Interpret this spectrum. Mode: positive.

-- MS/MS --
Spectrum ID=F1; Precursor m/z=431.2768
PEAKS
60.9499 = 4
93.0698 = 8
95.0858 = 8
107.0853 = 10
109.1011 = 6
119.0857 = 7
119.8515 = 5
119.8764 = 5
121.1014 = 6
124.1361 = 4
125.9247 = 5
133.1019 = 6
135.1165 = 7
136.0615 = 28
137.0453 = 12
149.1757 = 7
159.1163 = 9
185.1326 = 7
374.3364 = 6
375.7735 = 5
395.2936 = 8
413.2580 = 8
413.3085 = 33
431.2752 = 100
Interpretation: Ion formula probably C24H40NaO5+. This scan alone may not settle the call. Elutes at 5.2 min.

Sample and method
Source given for the study: environmental samples
Mass spectrometer: Q Exactive
Method: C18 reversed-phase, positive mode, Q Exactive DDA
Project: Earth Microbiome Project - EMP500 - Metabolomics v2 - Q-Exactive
